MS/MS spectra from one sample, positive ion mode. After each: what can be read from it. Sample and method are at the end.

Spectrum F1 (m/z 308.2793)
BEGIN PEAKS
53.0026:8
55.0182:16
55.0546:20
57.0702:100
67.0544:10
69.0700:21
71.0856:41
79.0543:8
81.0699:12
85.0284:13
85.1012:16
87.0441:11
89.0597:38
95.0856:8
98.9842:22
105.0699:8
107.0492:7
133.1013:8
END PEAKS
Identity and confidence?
Best ion formula, uncertain: C16H38NO4+. This spectrum alone may not be enough to confirm it. It comes off at 3.9 min.
Peak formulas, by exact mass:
  53.0026: C3HO+
  55.0182: C3H3O+
  55.0546: C4H7+
  57.0702: C4H9+
  67.0544: C5H7+
  69.0700: C5H9+
  71.0856: C5H11+
  79.0543: C6H7+
  81.0699: C6H9+
  85.0284: C4H5O2+
  85.1012: C6H13+
  87.0441: C4H7O2+
  95.0856: C7H11+
  105.0699: C8H9+
  133.1013: C10H13+ (loss of C6H25NO4)
Possible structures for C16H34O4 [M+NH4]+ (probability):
  2-[2-(2-decoxyethoxy)ethoxy]ethanol, CCCCCCCCCCOCCOCCOCCO (0.19)
  not listed (0.81)

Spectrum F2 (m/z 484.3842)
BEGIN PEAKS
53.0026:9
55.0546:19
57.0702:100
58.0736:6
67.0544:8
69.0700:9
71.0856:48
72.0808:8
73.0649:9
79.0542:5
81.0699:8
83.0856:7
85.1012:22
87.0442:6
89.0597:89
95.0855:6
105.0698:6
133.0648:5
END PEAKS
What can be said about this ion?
Ion C24H54NO8+, likely [M+NH4]+ of C24H50O8; structure open. It comes off at 3.9 min.
Peak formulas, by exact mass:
  53.0026: C3HO+
  55.0546: C4H7+
  57.0702: C4H9+
  67.0544: C5H7+
  69.0700: C5H9+
  71.0856: C5H11+
  73.0649: C4H9O+
  79.0542: C6H7+
  81.0699: C6H9+
  83.0856: C6H11+
  85.1012: C6H13+
  87.0442: C4H7O2+
  89.0597: C4H9O2+
  95.0855: C7H11+
  105.0698: C8H9+
  133.0648: C9H9O+
Possible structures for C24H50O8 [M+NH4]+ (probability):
  CCCCCCCCCCOCCOCCOCCOCCOCCOCCOCCO (0.50)
  CC(C)CCCCCCCOCCOCCOCCOCCOCCOCCOCCO (0.05)
  CCCCCCCCOCCOCCOCCOCCOCCOCCOCCOCC (0.04)
  not listed (0.41)

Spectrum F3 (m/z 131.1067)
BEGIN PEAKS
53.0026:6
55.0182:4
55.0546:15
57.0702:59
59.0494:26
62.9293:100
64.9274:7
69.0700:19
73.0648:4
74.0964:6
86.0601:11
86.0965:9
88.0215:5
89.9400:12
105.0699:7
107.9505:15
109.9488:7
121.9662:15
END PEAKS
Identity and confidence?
Ion C7H15O2+, likely [M+H]+ of C7H14O2; structure open. Much of the strong signal is not assigned to this ion. It comes off at 3.9 min.

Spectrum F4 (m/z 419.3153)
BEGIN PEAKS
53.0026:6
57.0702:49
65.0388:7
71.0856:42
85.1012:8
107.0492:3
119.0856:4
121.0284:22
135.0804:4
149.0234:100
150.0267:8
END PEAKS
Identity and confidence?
[M+H]+ of C26H42O4; a weak lead is Diisononyl phthalate, CC(C)CCCCCCOC(=O)c1ccccc1C(=O)OCCCCCCC(C)C or something close to it. Likely class: Benzene and substituted derivatives. It comes off at 3.9 min.
Peak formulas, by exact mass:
  53.0026: C3HO+
  57.0702: C4H9+
  65.0388: C5H5+
  71.0856: C5H11+
  85.1012: C6H13+
  119.0856: C9H11+
  121.0284: C7H5O2+
  135.0804: C9H11O+
  149.0234: C8H5O3+
Possible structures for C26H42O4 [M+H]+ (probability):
  Diisononyl phthalate, CC(C)CCCCCCOC(=O)c1ccccc1C(=O)OCCCCCCC(C)C (0.58)
  CC(C)CCCCCCCOC(=O)c1ccccc1C(=O)OCCCCCC(C)C (0.06)
  Dinonyl phthalate, CCCCCCCCCOC(=O)c1ccccc1C(=O)OCCCCCCCCC (0.05)
  Bis(3,5,5-trimethylhexyl) phthalate, CC(CCOC(=O)c1ccccc1C(=O)OCCC(C)CC(C)(C)C)CC(C)(C)C (0.05)
  CC(C)CCCCCCCCOC(=O)c1ccccc1C(=O)OCCCCC(C)C (0.04)
  not listed (0.22)

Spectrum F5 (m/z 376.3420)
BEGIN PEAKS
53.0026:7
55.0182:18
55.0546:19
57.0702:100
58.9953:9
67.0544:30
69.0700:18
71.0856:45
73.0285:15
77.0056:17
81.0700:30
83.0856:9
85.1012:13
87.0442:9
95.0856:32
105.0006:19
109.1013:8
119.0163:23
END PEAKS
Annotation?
Tentatively the lipid MG 18:0 (C21H42O4, [M+NH4]+). It comes off at 3.9 min.
Peak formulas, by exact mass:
  53.0026: C3HO+
  55.0182: C3H3O+
  55.0546: C4H7+
  57.0702: C4H9+
  67.0544: C5H7+
  69.0700: C5H9+
  71.0856: C5H11+
  73.0285: C3H5O2+
  81.0700: C6H9+
  83.0856: C6H11+
  85.1012: C6H13+
  87.0442: C4H7O2+
  95.0856: C7H11+
  109.1013: C8H13+

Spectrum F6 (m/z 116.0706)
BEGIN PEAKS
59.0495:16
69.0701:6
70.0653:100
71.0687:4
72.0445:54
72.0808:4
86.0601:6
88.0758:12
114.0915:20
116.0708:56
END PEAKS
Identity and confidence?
[M+H]+ of C5H9NO2; a weak lead is Proline, O=C(O)C1CCCN1 or something close to it. It comes off at 3.9 min.
Peak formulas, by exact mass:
  59.0495: C3H7O+ (loss of C2H3NO)
  70.0653: C4H8N+ (loss of CH2O2)
  72.0445: C3H6NO+ (loss of C2H4O)
  86.0601: C4H8NO+ (loss of CH2O)
  88.0758: C4H10NO+ (loss of CO)
  116.0708: C5H10NO2+ precursor
Possible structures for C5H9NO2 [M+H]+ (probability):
  Proline, O=C(O)C1CCCN1 (0.39)
  not listed (0.61)

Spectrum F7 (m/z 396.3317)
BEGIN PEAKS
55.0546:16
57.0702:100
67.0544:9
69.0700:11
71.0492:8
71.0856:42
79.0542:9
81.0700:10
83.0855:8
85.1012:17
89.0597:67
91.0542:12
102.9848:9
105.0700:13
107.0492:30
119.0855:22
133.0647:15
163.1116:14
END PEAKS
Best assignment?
Small ions: 163.1116 C11H15O+, 119.0855 C9H11+, 107.0492 C7H7O+, 105.0700 C8H9+, 91.0542 C7H7+, 89.0597 C4H9O2+, 85.1012 C6H13+, 83.0855 C6H11+, 81.0700 C6H9+, 79.0542 C6H7+, 71.0856 C5H11+, 71.0492 C4H7O+, 69.0700 C5H9+, 67.0544 C5H7+, 57.0702 C4H9+, 55.0546 C4H7+. It comes off at 3.9 min.

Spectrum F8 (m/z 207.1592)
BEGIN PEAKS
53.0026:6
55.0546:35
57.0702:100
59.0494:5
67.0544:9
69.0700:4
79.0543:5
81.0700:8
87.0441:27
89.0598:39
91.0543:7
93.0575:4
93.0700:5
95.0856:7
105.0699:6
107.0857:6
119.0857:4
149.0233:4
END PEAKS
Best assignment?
[M+H]+ of C10H22O4; a weak lead is Triethylene glycol monobutyl ether, CCCCOCCOCCOCCO or something close to it. It comes off at 4.0 min.
Peak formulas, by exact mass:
  53.0026: C3HO+ (loss of C7H22O3)
  55.0546: C4H7+ (loss of C6H16O4)
  57.0702: C4H9+ (loss of C6H14O4)
  59.0494: C3H7O+ (loss of C7H16O3)
  67.0544: C5H7+ (loss of C5H16O4)
  79.0543: C6H7+ (loss of C4H16O4)
  81.0700: C6H9+ (loss of C4H14O4)
  87.0441: C4H7O2+ (loss of C6H16O2)
  89.0598: C4H9O2+ (loss of C6H14O2)
  91.0543: C7H7+ (loss of C3H16O4)
  93.0700: C7H9+ (loss of C3H14O4)
  95.0856: C7H11+ (loss of C3H12O4)
  105.0699: C8H9+ (loss of C2H14O4)
  107.0857: C8H11+ (loss of C2H12O4)
Possible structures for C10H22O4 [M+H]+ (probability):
  Triethylene glycol monobutyl ether, CCCCOCCOCCOCCO (0.36)
  not listed (0.64)

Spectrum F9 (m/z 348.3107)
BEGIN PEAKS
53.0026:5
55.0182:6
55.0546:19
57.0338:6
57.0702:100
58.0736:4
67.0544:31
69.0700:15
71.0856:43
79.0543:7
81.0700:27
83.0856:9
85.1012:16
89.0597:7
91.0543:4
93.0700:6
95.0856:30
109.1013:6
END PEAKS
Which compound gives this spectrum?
Tentatively the lipid MG 16:0 (C19H38O4, [M+NH4]+). It comes off at 4.0 min.
Peak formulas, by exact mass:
  53.0026: C3HO+
  55.0182: C3H3O+
  55.0546: C4H7+
  57.0338: C3H5O+
  57.0702: C4H9+
  67.0544: C5H7+
  69.0700: C5H9+
  71.0856: C5H11+
  79.0543: C6H7+
  81.0700: C6H9+
  83.0856: C6H11+
  85.1012: C6H13+
  91.0543: C7H7+
  93.0700: C7H9+
  95.0856: C7H11+
  109.1013: C8H13+

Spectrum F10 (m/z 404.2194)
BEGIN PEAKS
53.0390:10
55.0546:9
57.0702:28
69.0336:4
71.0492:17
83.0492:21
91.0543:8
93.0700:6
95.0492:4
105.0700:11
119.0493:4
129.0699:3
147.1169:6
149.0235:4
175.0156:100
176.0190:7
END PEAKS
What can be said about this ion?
Best ion formula, uncertain: C19H35NO6P+. Another ion of the same compound would help confirm this. It comes off at 4.0 min.
Peak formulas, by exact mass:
  53.0390: C4H5+
  55.0546: C4H7+
  57.0702: C4H9+
  71.0492: C4H7O+
  83.0492: C5H7O+
  91.0543: C7H7+
  93.0700: C7H9+
  105.0700: C8H9+
  147.1169: C11H15+
  175.0156: C6H8O4P+

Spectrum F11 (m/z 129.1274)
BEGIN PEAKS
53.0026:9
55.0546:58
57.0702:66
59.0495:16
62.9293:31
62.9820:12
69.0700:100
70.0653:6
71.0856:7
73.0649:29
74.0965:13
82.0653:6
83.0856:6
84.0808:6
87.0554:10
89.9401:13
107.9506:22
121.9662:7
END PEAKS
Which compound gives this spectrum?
Ion C8H17O+, likely [M+H]+ of C8H16O; structure open. It comes off at 4.0 min.
Peak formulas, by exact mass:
  55.0546: C4H7+ (loss of C4H10O)
  57.0702: C4H9+ (loss of C4H8O)
  59.0495: C3H7O+ (loss of C5H10)
  69.0700: C5H9+ (loss of C3H8O)
  71.0856: C5H11+ (loss of C3H6O)
  73.0649: C4H9O+ (loss of C4H8)
  83.0856: C6H11+ (loss of C2H6O)
Possible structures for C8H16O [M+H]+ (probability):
  1-Octen-3-ol, C=CC(O)CCCCC (0.04)
  2-Ethylhexanal, CCCCC(C=O)CC (0.04)
  5-Methyl-3-heptanone, CCC(=O)CC(C)CC (0.04)
  Octanal, CCCCCCCC=O (0.04)
  5-Methylheptan-2-one, CCC(C)CCC(C)=O (0.04)
  not listed (0.80)

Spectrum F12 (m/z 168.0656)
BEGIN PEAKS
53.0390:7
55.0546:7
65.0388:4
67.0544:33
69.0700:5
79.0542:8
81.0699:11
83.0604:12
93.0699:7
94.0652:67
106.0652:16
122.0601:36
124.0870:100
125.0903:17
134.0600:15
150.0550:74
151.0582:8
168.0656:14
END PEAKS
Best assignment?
The ion is C8H10NO3+. It comes off at 4.0 min.
Peak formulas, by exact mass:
  53.0390: C4H5+ (loss of C4H5NO3)
  55.0546: C4H7+ (loss of C4H3NO3)
  65.0388: C5H5+ (loss of C3H5NO3)
  67.0544: C5H7+ (loss of C3H3NO3)
  69.0700: C5H9+ (loss of C3HNO3)
  79.0542: C6H7+ (loss of C2H3NO3)
  81.0699: C6H9+ (loss of C2HNO3)
  93.0699: C7H9+ (loss of CHNO3)
  94.0652: C6H8N+ (loss of C2H2O3)
  106.0652: C7H8N+ (loss of CH2O3)
  122.0601: C7H8NO+ (loss of CH2O2)
  150.0550: C8H8NO2+ (loss of H2O)
  168.0656: C8H10NO3+ precursor

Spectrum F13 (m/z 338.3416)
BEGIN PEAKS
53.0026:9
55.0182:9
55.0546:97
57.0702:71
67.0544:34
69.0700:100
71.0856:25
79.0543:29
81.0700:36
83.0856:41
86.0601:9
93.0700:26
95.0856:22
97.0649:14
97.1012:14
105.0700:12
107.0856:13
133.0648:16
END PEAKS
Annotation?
The ion is C22H44NO+. This scan alone may not settle the call. It comes off at 4.1 min.
Peak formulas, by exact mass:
  53.0026: C3HO+
  55.0182: C3H3O+
  55.0546: C4H7+
  57.0702: C4H9+
  67.0544: C5H7+
  69.0700: C5H9+
  71.0856: C5H11+
  79.0543: C6H7+
  81.0700: C6H9+
  83.0856: C6H11+
  86.0601: C4H8NO+
  93.0700: C7H9+
  95.0856: C7H11+
  97.0649: C6H9O+
  97.1012: C7H13+
  105.0700: C8H9+
  107.0856: C8H11+

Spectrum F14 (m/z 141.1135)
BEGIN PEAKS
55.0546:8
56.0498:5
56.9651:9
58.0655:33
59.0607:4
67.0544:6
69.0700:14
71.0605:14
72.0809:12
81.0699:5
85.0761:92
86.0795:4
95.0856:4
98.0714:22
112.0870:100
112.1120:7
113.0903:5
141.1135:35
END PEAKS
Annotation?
[M+H]+ of C6H12N4, probably Methenamine, C1N2CN3CN1CN(C2)C3. It comes off at 4.1 min.
Peak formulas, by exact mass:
  55.0546: C4H7+ (loss of C2H6N4)
  56.0498: C3H6N+ (loss of C3H7N3)
  58.0655: C3H8N+ (loss of C3H5N3)
  59.0607: C2H7N2+ (loss of C4H6N2)
  71.0605: C3H7N2+ (loss of C3H6N2)
  72.0809: C4H10N+ (loss of C2H3N3)
  85.0761: C4H9N2+ (loss of C2H4N2)
  98.0714: C4H8N3+ (loss of C2H5N)
  112.0870: C5H10N3+ (loss of CH3N)
  141.1135: C6H13N4+ precursor
Possible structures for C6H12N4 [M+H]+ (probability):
  Methenamine, C1N2CN3CN1CN(C2)C3 (0.86)
  not listed (0.14)

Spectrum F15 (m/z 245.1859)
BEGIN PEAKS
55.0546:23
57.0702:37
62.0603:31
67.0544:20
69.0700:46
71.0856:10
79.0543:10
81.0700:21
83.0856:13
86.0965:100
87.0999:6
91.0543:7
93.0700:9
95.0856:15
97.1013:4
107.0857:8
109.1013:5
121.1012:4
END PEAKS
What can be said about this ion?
Ion C12H25N2O3+, likely [M+H]+ of C12H24N2O3; structure open. It comes off at 4.2 min.
Peak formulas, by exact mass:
  55.0546: C4H7+ (loss of C8H18N2O3)
  57.0702: C4H9+ (loss of C8H16N2O3)
  62.0603: C2H8NO+ (loss of C10H17NO2)
  67.0544: C5H7+ (loss of C7H18N2O3)
  69.0700: C5H9+ (loss of C7H16N2O3)
  71.0856: C5H11+ (loss of C7H14N2O3)
  79.0543: C6H7+ (loss of C6H18N2O3)
  81.0700: C6H9+ (loss of C6H16N2O3)
  83.0856: C6H11+ (loss of C6H14N2O3)
  86.0965: C5H12N+ (loss of C7H13NO3)
  91.0543: C7H7+ (loss of C5H18N2O3)
  93.0700: C7H9+ (loss of C5H16N2O3)
  95.0856: C7H11+ (loss of C5H14N2O3)
  97.1013: C7H13+ (loss of C5H12N2O3)
  107.0857: C8H11+ (loss of C4H14N2O3)
  109.1013: C8H13+ (loss of C4H12N2O3)
  121.1012: C9H13+ (loss of C3H12N2O3)

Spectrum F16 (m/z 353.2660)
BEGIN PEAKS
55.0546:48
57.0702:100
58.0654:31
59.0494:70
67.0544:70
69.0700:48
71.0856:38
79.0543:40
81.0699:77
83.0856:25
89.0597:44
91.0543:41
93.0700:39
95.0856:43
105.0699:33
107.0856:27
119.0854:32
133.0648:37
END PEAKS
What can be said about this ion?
Small ions: 119.0854 C9H11+, 107.0856 C8H11+, 105.0699 C8H9+, 95.0856 C7H11+, 93.0700 C7H9+, 91.0543 C7H7+, 89.0597 C4H9O2+, 83.0856 C6H11+, 81.0699 C6H9+, 79.0543 C6H7+, 71.0856 C5H11+, 69.0700 C5H9+, 67.0544 C5H7+, 59.0494 C3H7O+, 58.0654 C3H8N+, 57.0702 C4H9+, 55.0546 C4H7+. It comes off at 4.2 min.

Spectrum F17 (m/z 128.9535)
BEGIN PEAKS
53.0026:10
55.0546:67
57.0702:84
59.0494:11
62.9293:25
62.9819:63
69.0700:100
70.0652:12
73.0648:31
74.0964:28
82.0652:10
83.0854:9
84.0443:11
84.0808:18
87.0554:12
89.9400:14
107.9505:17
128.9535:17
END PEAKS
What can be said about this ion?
No annotation. It comes off at 4.2 min.

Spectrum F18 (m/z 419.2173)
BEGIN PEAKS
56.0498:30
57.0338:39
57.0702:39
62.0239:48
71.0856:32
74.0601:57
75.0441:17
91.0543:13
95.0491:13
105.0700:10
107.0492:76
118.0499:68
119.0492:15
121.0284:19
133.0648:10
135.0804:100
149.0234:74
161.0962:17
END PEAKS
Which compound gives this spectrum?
Candidate ion formulas, none certain: C22H31N2O6+ (score 0.63, explains 97%). If right, neutral C22H30N2O6, [M+H]+. Assuming C22H31N2O6+: main product ions: 161.0962 C11H13O+, 149.0234 C8H5O3+, 135.0804 C9H11O+, 133.0648 C9H9O+, 121.0284 C7H5O2+, 119.0492 C8H7O+, 118.0499 C4H8NO3+, 107.0492 C7H7O+, 105.0700 C8H9+, 95.0491 C6H7O+, 91.0543 C7H7+, 75.0441 C3H7O2+, 74.0601 C3H8NO+, 71.0856 C5H11+, 62.0239 CH4NO2+, 57.0702 C4H9+, 57.0338 C3H5O+, 56.0498 C3H6N+. It comes off at 4.3 min.

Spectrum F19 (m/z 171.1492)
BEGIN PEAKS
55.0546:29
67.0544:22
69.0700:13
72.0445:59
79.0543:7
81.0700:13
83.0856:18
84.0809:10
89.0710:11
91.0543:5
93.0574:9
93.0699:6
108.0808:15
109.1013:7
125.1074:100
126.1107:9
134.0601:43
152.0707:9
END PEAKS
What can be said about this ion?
Ion C9H19N2O+, likely [M+H]+ of C9H18N2O; structure open. It comes off at 4.3 min.
Peak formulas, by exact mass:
  55.0546: C4H7+ (loss of C5H12N2O)
  67.0544: C5H7+ (loss of C4H12N2O)
  69.0700: C5H9+ (loss of C4H10N2O)
  72.0445: C3H6NO+ (loss of C6H13N)
  79.0543: C6H7+ (loss of C3H12N2O)
  81.0700: C6H9+ (loss of C3H10N2O)
  83.0856: C6H11+ (loss of C3H8N2O)
  84.0809: C5H10N+ (loss of C4H9NO)
  89.0710: C3H9N2O+ (loss of C6H10)
  91.0543: C7H7+ (loss of C2H12N2O)
  93.0699: C7H9+ (loss of C2H10N2O)
  108.0808: C7H10N+ (loss of C2H9NO)
  109.1013: C8H13+ (loss of CH6N2O)
  125.1074: C7H13N2+ (loss of C2H6O)

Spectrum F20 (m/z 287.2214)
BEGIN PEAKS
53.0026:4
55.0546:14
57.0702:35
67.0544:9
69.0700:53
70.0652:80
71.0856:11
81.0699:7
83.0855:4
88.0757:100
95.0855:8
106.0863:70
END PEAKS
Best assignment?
Small ions: 95.0855 C7H11+, 81.0699 C6H9+, 71.0856 C5H11+, 70.0652 C4H8N+, 69.0700 C5H9+, 67.0544 C5H7+, 57.0702 C4H9+, 55.0546 C4H7+. It comes off at 4.3 min.

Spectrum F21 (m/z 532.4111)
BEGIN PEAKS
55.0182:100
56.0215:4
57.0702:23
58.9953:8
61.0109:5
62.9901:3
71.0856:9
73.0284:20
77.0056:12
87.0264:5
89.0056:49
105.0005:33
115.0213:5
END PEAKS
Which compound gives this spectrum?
Best ion formula, uncertain: C30H59O5S+. Likely class: Carboxylic acids and derivatives. The selected precursor is its M+1 isotope peak. It comes off at 4.4 min.

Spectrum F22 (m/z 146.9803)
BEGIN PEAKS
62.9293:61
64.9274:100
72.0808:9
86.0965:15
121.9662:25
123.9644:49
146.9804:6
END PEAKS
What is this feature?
Reads as inorganic or metal-containing ion. It comes off at 4.4 min.

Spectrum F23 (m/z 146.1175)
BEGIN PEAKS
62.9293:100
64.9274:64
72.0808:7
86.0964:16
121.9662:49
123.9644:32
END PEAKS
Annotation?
The ion is C7H16NO2+. Much of the strong signal is not assigned to this ion. It comes off at 4.4 min.

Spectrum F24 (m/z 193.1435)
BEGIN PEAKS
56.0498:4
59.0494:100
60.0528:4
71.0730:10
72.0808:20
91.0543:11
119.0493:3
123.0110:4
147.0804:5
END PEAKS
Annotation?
Best ion formula, uncertain: C9H21O4+. Another ion of the same compound would help confirm this. It comes off at 4.4 min.
Peak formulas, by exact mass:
  59.0494: C3H7O+ (loss of C6H14O3)
  91.0543: C7H7+ (loss of C2H14O4)

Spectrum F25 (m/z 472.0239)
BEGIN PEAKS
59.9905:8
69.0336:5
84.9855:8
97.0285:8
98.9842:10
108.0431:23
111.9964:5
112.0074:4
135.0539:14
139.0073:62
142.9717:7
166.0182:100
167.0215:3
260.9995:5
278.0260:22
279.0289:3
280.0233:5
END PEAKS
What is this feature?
[M+H]+ of C16H15ClN5O6PS; a weak lead is 8-(4-chlorophenylthio)-cAMP, Nc1ncnc2c1nc(Sc1ccc(Cl)cc1)n2C1OC2COP(=O)(O)OC2C1O or something close to it. It comes off at 4.5 min.
Peak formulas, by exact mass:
  59.9905: CH2NS+
  69.0336: C4H5O+
  84.9855: C2HN2S+
  108.0431: C4H4N4+•
  111.9964: C3H2N3S+
  135.0539: C5H5N5+•
Possible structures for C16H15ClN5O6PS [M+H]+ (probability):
  8-(4-chlorophenylthio)-cAMP, Nc1ncnc2c1nc(Sc1ccc(Cl)cc1)n2C1OC2COP(=O)(O)OC2C1O (0.48)
  not listed (0.52)

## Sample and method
Sample origin: Escherichia coli
Acquired on: Exactive (Thermo Scientific)
Dataset: MetaboLights MTBLS464 - GNPS Untargeted Metabolomics To Ascertain Antibiotic Modes of Action
Tags: Escherichia coli
